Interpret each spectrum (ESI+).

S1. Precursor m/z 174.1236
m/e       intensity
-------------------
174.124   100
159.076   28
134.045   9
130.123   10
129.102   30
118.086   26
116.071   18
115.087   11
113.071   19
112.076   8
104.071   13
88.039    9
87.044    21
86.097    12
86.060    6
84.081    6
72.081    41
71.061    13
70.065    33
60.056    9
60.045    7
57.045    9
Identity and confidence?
Precursor loses CH3NO to 129.102. Fragments: 129.102 C6H13N2O+, 72.081 C4H10N+, 70.065 C4H8N+. Likely formula C7H15N3O2 ([M+H]+, ion C7H16N3O2+). Class: Carboxylic acids and derivatives. It comes off at 28 s.
Candidates for C7H15N3O2 [M+H]+, with the chance of each: 0.05 CN=C(N)NC(C(=O)O)C(C)C (in silico); 0.04 CN=C(NC)NCCCC(=O)O (in silico); 0.04 NIO, CC(=N)NCCCC(N)C(=O)O; 0.87 something else

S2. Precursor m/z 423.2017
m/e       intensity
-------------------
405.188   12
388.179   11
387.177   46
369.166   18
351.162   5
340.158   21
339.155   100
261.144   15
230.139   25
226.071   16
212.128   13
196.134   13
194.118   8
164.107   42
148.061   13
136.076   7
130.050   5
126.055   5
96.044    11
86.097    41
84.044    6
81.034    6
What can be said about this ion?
Fragments with one fitting formula: 130.050 C5H8NO3+, 86.097 C5H12N+, 84.044 C4H6NO+. Commonly read as 86.097 (leucine or isoleucine immonium), though other structures fit. Formula: undetermined. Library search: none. It comes off at 31 s.

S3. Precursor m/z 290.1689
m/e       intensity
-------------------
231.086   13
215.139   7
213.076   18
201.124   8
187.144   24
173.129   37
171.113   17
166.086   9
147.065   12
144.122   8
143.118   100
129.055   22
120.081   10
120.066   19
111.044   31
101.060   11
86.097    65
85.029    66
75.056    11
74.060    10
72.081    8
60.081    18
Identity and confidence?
Fragments with one fitting formula: 120.066 C4H10NO3+, 86.097 C5H12N+, 85.029 C4H5O2+, 75.056 C2H7N2O+, 60.081 C3H10N+. Commonly read as 86.097 (leucine or isoleucine immonium), 85.029 (the acylcarnitine marker), though other structures fit. Ranked ion formulas (unconfirmed): C12H24N3O5+ (score 0.53, explains 92%). If right, neutral C12H23N3O5, [M+H]+. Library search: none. It comes off at 37 s.

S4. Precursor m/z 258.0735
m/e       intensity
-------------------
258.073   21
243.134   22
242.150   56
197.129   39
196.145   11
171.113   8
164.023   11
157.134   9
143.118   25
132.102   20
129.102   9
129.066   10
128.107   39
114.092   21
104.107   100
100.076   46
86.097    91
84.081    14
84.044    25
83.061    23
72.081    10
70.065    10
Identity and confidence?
Fragments with one fitting formula: 104.107 C5H14NO+, 86.097 C5H12N+, 84.081 C5H10N+, 84.044 C4H6NO+, 83.061 C4H7N2+. Commonly read as 104.107 (choline), 84.044 (glutamate or glutamine fragment), though other structures fit. Formula: undetermined. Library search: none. It comes off at 39 s.

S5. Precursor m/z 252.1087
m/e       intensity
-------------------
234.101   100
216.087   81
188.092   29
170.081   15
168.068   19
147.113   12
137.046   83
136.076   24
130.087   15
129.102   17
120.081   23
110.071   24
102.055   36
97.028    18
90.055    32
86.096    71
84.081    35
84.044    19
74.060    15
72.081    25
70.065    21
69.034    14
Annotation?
Precursor loses 2 H2O to 216.087, CH2O2 + H2O to 188.092, C6H10O5 to 90.055. Likely formula C9H17NO7 ([M+H]+, ion C9H18NO7+). It comes off at 39 s.
Candidates for C9H17NO7 [M+H]+, with the chance of each: 0.14 CC(NC(C=O)C(O)C(O)C(O)CO)C(=O)O; 0.06 CC(OC(C(N)C=O)C(O)C(O)CO)C(=O)O; 0.03 N-(1-Deoxy-1-fructosyl)alanine, CC(NCC1(O)OC(CO)C(O)C1O)C(=O)O; 0.77 something else

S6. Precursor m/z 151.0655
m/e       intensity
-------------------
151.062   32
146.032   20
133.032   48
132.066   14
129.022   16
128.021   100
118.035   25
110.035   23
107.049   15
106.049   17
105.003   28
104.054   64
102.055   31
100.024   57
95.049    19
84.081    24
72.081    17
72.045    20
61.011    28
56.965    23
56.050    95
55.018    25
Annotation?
Fragments with one fitting formula: 72.081 C4H10N+, 72.045 C3H6NO+, 56.050 C3H6N+. Formula: undetermined. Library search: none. It comes off at 39 s.

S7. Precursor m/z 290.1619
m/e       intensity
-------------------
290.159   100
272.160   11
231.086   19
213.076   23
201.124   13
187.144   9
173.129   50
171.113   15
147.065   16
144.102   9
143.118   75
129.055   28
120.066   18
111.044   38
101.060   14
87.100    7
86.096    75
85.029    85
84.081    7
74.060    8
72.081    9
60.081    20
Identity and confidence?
Tentative composition C13H24NO6+. It comes off at 41 s.

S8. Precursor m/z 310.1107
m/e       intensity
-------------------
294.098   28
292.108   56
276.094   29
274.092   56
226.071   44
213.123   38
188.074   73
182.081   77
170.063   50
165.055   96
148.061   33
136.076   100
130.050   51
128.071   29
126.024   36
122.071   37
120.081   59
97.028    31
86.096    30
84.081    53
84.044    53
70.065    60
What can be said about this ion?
Likely formula C11H19NO9 ([M+H]+, ion C11H20NO9+). A better scan would help confirm this. It comes off at 44 s.
Candidates for C11H19NO9 [M+H]+, with the chance of each: 0.25 N-acetylneuraminate, CC(=O)NC1C(O)CC(O)(C(=O)O)OC1C(O)C(O)CO; 0.17 Aceneuramic acid, CC(=O)NC(C(O)CC(=O)C(=O)O)C(O)C(O)C(O)CO; 0.12 CC(=O)NC(C(O)C(O)CO)C1OC(O)(C(=O)O)CC1O; 0.04 CC(=O)NC1C(O)CC2(OC1C(O)C(O)CO)OC2(O)O; 0.03 CC(=O)NC1C(O)CC(O)(C(=O)O)OC(C(O)CO)C1O; 0.39 something else

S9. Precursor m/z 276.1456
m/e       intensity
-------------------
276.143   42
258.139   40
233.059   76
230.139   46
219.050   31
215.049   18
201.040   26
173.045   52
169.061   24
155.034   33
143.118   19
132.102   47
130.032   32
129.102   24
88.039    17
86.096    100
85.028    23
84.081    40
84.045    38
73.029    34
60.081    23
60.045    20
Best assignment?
Fragments with one fitting formula: 86.096 C5H12N+, 84.081 C5H10N+, 84.045 C4H6NO+, 73.029 C3H5O2+, 60.081 C3H10N+. Commonly read as 86.096 (leucine or isoleucine immonium), 84.081 (lysine or pipecolate immonium), 84.045 (glutamate or glutamine fragment), though other structures fit. Formula: undetermined. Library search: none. It comes off at 50 s.

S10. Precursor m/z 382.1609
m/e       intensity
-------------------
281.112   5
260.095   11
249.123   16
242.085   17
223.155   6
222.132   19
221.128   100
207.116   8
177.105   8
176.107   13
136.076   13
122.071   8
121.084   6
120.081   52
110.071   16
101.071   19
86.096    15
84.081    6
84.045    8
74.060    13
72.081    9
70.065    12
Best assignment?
[M+H]+ of C17H23N3O7; probably Thr-Phe-Asp, CC(O)C(N)C(=O)NC(Cc1ccccc1)C(=O)NC(CC(=O)O)C(=O)O or a near isomer. Class: Polypeptides. It comes off at 54 s.
Candidates for C17H23N3O7 [M+H]+, with the chance of each: 0.72 Thr-Phe-Asp, CC(O)C(N)C(=O)NC(Cc1ccccc1)C(=O)NC(CC(=O)O)C(=O)O; 0.28 something else

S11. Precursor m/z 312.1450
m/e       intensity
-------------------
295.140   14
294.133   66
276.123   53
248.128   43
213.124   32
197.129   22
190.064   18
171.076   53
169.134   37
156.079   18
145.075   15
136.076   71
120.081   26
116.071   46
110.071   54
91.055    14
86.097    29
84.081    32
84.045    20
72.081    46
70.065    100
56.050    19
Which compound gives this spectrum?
Precursor loses 2 H2O to 276.123. Tentative composition C15H22NO6+. It comes off at 59 s.

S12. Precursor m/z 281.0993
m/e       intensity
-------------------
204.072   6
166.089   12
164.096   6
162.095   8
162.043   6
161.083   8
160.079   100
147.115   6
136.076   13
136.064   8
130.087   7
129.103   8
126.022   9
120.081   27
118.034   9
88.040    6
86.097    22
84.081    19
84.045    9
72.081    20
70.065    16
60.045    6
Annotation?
Tentative composition C10H21N2O3S2+. It comes off at 74 s.

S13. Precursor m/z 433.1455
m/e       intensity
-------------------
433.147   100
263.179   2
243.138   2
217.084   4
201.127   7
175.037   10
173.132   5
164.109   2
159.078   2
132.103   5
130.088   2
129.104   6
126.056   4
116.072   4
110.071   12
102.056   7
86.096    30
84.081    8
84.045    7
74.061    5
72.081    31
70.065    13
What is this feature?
Fragments with one fitting formula: 102.056 C4H8NO2+, 86.096 C5H12N+, 84.081 C5H10N+, 72.081 C4H10N+, 70.065 C4H8N+. Commonly read as 86.096 (leucine or isoleucine immonium), 84.081 (lysine or pipecolate immonium), 70.065 (proline immonium), though other structures fit. Ranked ion formulas (unconfirmed): C21H26ClN4O2S+ (score 0.26, explains 89%). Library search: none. It comes off at 83 s.

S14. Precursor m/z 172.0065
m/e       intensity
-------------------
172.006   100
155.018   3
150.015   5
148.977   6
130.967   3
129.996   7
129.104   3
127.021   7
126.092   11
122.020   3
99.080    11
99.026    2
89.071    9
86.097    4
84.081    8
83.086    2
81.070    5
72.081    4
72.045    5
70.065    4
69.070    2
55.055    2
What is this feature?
Precursor loses C2H2O to 129.996. Formula: undetermined. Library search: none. It comes off at 88 s.

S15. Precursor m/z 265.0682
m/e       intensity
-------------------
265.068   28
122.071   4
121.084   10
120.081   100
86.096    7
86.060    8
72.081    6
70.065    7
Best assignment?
Fragments with one fitting formula: 86.096 C5H12N+, 86.060 C4H8NO+, 72.081 C4H10N+, 70.065 C4H8N+. Formula: undetermined. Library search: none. It comes off at 90 s.

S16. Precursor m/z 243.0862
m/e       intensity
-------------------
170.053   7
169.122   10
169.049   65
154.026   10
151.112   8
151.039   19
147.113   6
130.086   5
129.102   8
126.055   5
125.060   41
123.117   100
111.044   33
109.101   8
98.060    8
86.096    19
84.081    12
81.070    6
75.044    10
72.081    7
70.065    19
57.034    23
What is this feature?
Tentative composition C12H11N4O2+. This spectrum alone may not be enough to confirm it. It comes off at 91 s.

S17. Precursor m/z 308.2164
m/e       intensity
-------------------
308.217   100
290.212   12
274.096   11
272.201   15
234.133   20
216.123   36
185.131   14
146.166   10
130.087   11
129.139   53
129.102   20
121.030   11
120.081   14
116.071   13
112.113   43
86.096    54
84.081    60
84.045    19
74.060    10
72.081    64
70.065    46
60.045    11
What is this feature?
Tentative composition C13H30N3O5+. It comes off at 92 s.
Candidates for C13H29N3O5 [M+H]+, with the chance of each: 0.12 NCCCNCCCCNCC(=O)C(O)C(O)C(O)CO (in silico); 0.88 something else

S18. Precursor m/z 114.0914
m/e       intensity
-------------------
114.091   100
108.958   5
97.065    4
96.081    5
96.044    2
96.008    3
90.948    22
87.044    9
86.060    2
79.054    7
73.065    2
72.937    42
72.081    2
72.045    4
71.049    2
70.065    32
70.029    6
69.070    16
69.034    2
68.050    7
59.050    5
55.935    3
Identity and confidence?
Precursor loses H2O to 96.081, H2O + NH3 to 79.054, CH3NO to 69.070, C2H6O to 68.050. Fragments: 96.081 C6H10N+, 79.054 C6H7+, 70.065 C4H8N+, 70.029 C3H4NO+, 69.070 C5H9+, 68.050 C4H6N+. Likely formula C6H11NO ([M+H]+, ion C6H12NO+). It comes off at 92 s.

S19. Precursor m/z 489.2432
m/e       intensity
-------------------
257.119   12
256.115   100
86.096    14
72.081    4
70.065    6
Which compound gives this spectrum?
Fragments with one fitting formula: 86.096 C5H12N+, 70.065 C4H8N+. Ranked ion formulas (unconfirmed): C22H37N2O10+ (score 0.11, explains 86%). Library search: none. It comes off at 97 s.

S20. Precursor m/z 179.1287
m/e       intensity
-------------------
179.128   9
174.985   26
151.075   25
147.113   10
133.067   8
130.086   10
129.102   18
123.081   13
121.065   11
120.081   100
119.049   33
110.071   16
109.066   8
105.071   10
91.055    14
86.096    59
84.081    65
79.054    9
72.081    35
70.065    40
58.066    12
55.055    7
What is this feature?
Tentative composition C9H15N4+. This spectrum alone may not be enough to confirm it. It comes off at 99 s.

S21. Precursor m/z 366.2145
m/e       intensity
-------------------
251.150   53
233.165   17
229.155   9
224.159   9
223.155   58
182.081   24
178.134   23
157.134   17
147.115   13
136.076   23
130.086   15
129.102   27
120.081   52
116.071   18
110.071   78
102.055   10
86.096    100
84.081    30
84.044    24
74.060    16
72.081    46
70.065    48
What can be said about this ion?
Tentatively CC(C)CC(N)C(=O)NC(Cc1cnc[nH]1)C(=O)N1CCCC1C(=O)O or a related isomer (C17H27N5O4, [M+H]+). It comes off at 110 s.

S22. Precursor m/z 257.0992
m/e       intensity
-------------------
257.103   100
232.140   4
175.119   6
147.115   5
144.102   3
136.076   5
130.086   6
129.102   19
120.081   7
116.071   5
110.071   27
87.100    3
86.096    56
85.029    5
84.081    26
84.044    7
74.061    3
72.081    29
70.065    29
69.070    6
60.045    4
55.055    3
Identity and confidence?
Fragments with one fitting formula: 86.096 C5H12N+, 84.081 C5H10N+, 84.044 C4H6NO+, 72.081 C4H10N+, 70.065 C4H8N+. Commonly read as 86.096 (leucine or isoleucine immonium), 84.081 (lysine or pipecolate immonium), 70.065 (proline immonium), though other structures fit. Formula: undetermined. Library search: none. It comes off at 116 s.

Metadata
Source: Mus musculus
Acquired on: Q-Exactive
Preparation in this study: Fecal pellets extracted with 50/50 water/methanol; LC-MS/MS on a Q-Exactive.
Run details: dose: 8 weeks; treatment: room air control; setting: On counter; cage: 4; medium: high-fat diet; genotype: LDLR knockout; material: feces; extract: 50/50 water/methanol; time: collection 17; latitude and longitude as deposited: 32.84 N, 117.26 W
Dataset: Mouse Fecal Metabolites
Keywords: Mouse, Fecal, Feces
